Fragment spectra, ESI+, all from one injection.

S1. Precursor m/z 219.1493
dominant (> 70 %):
219.149 [precursor]	69.045 [C3H5N2+]
minor (10–30 %):
172.955	107.086 [C8H11+]	93.070 [C7H9+]
trace (≤ 10 %):
190.953	172.941	154.942	136.932
Call: Ion C13H19N2O+, likely [M+H]+ of C13H18N2O; structure open. tR 2.7 min.
Chance of each structure for C13H18N2O [M+H]+: OC12CC3CC(C1)CC(n1ccnc1)(C3)C2 (in silico) 19%; not listed 81%

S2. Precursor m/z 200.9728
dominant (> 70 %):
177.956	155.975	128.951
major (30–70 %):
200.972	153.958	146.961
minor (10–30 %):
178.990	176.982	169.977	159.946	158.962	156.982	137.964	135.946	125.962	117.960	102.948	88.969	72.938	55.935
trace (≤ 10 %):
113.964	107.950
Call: Losses from the precursor: C2H2O to 158.962, CO2 to 156.982. No confident formula. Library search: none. tR 2.8 min.

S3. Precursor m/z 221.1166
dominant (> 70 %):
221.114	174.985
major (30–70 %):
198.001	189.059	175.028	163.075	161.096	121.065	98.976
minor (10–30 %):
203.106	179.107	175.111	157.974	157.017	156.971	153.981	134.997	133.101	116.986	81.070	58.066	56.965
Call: Losses from the precursor: H2O to 203.106, C2H2O to 179.107, CH2O2 to 175.111, C2H4O2 to 161.096. Small ions: 133.101 C10H13+, 121.065 C8H9O+, 81.070 C6H9+, 58.066 C3H8N+. No confident formula. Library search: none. tR 2.9 min.

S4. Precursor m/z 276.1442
dominant (> 70 %):
100.039 [C4H6NO2+]	59.050 [C3H7O+]
major (30–70 %):
276.144 [precursor]	184.134 [C10H18NO2+]	101.060 [C5H9O2+]
minor (10–30 %):
200.091 [C9H14NO4+]	160.061 [C6H10NO4+]	99.987
trace (≤ 10 %):
216.161	215.990	182.154	142.050 [C6H8NO3+]	118.049 [C4H8NO3+]	117.091 [C6H13O2+]	113.964	113.060 [C6H9O2+]	88.040 [C3H6NO2+]	84.960	73.029 [C3H5O2+]	58.961	57.034 [C3H5O+]	55.018
Call: Ion C12H22NO6+, likely [M+H]+ of C12H21NO6; structure open. tR 2.9 min.

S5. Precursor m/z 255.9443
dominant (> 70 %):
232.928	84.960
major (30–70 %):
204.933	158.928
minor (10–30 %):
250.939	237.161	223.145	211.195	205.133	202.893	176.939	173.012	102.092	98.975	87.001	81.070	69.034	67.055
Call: No confident formula. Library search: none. tR 2.9 min.

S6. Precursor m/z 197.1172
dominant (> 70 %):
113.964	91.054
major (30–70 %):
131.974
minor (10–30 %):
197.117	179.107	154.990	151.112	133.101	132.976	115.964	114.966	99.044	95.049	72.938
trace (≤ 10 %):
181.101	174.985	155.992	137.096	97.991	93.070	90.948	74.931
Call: Tentative composition C11H17O3+. Another ion of the same compound would help confirm this. Much of the strong signal is not assigned to this ion. tR 3.0 min.

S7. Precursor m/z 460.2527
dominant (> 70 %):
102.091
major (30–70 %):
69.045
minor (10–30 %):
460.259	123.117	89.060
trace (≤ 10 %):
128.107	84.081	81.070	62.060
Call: Small ions: 128.107 C7H14NO+, 123.117 C9H15+, 102.091 C5H12NO+, 89.060 C4H9O2+, 84.081 C5H10N+, 69.045 C3H5N2+. No confident formula. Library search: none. tR 3.1 min.

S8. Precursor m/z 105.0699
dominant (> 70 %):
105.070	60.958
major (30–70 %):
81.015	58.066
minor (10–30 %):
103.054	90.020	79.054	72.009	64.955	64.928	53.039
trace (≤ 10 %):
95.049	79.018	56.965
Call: Tentative composition C8H9+. Much of the strong signal is not assigned to this ion. tR 3.1 min.

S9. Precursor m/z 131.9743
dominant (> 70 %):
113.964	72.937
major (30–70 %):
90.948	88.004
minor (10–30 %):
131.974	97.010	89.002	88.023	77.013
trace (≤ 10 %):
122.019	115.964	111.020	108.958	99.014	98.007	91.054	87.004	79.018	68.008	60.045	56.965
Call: Reads as iron adduct ion (FeC2H6NO2+). tR 3.1 min.

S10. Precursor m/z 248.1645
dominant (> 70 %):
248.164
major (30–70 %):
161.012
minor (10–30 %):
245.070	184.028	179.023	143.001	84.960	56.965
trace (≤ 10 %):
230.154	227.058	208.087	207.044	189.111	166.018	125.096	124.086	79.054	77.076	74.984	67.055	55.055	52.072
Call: Tentative composition C15H22NO2+. Much of the strong signal is not assigned to this ion. tR 3.2 min.

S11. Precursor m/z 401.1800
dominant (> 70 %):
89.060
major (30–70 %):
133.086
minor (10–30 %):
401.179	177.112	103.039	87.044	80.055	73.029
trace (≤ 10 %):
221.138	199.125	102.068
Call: Candidate ion formulas, none certain: C19H29O9+ (77% of fragment height). If right, neutral C19H28O9, [M+H]+. Under C19H29O9+: assigned ions: 177.112 C8H17O4+, 133.086 C6H13O3+, 103.039 C4H7O3+, 89.060 C4H9O2+, 87.044 C4H7O2+, 73.029 C3H5O2+. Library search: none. tR 3.3 min.

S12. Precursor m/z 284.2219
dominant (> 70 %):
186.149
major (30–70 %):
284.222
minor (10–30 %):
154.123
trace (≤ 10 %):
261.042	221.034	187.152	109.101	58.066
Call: Candidate ion formulas, none certain: C16H30NO3+ (68% of fragment height). If right, neutral C16H29NO3, [M+H]+. Under C16H30NO3+: assigned ions: 186.149 C10H20NO2+, 154.123 C9H16NO+, 58.066 C3H8N+. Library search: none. tR 3.3 min.

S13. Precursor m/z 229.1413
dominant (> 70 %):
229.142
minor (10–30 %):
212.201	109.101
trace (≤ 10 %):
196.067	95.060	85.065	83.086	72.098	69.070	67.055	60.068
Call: Small ions: 95.060 C5H7N2+. No confident formula. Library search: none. tR 3.3 min.

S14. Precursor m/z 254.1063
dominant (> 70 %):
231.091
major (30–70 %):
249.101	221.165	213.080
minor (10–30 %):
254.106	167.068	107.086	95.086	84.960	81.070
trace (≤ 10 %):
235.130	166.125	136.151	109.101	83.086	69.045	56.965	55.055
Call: Likely metal adduct ion. tR 3.3 min.

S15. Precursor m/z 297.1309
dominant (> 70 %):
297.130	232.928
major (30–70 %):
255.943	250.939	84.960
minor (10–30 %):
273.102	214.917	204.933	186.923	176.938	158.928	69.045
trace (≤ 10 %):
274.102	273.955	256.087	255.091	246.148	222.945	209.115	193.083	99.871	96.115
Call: Likely inorganic or metal-containing ion. tR 3.3 min.

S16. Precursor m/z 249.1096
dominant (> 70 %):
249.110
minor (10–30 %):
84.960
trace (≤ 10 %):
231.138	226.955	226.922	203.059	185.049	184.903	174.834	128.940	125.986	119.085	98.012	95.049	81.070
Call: Small ions: 119.085 C9H11+, 81.070 C6H9+. No confident formula. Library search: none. tR 3.4 min.

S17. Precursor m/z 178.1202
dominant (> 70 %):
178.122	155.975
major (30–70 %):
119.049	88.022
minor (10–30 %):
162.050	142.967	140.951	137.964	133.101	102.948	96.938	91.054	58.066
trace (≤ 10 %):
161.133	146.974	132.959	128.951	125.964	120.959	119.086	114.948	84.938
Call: Small ions: 58.066 C3H8N+. No confident formula. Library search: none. tR 3.4 min.

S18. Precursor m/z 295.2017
dominant (> 70 %):
295.201 [precursor]
major (30–70 %):
277.191 [C16H25N2O2+]	69.045 [C3H5N2+]
minor (10–30 %):
255.090	207.100	84.960
trace (≤ 10 %):
277.143	276.196	273.100	263.174 [C15H23N2O2+]	221.115	193.083	190.786	151.074	138.128	135.116	97.065 [C6H9O+]	95.085 [C7H11+]	93.070	81.070 [C6H9+]	69.070	67.055 [C5H7+]
Call: Ion C16H27N2O3+, likely [M+H]+ of C16H26N2O3; structure open. tR 3.5 min.

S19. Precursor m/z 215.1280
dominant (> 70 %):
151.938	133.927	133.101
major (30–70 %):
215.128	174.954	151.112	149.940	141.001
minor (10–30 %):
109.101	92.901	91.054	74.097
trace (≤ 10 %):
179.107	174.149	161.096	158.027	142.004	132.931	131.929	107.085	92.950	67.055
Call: Tentative composition C11H19O4+. Much of the strong signal is not assigned to this ion. tR 3.6 min.

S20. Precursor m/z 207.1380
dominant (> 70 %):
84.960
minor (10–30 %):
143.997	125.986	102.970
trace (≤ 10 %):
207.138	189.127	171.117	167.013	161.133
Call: Tentative composition C13H19O2+. Another ion of the same compound would help confirm this. Much of the strong signal is not assigned to this ion. tR 3.6 min.

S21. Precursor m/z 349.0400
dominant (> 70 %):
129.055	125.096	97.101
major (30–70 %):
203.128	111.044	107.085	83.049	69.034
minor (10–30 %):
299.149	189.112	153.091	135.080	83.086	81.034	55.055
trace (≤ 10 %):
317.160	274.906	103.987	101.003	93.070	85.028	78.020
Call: Candidate ion formulas, none certain: C12H13O12+ (78% of fragment height). Under C12H13O12+: main product ions: 129.055 C6H9O3+, 111.044 C6H7O2+, 93.070 C7H9+, 85.028 C4H5O2+, 83.049 C5H7O+, 81.034 C5H5O+, 69.034 C4H5O+, 55.055 C4H7+. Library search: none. tR 3.7 min.

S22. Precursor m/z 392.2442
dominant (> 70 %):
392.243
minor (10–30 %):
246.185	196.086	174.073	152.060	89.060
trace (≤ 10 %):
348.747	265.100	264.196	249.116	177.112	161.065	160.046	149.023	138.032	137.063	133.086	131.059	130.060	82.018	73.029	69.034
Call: Losses from the precursor: C6H10O4 to 246.185. Small ions: 89.060 C4H9O2+, 73.029 C3H5O2+, 69.034 C4H5O+. No confident formula. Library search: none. tR 3.7 min.

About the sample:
Acquired on: Q Exactive
Study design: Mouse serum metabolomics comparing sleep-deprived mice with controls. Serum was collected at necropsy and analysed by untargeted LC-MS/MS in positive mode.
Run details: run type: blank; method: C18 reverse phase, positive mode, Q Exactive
Data set: ONR Primary - plasma
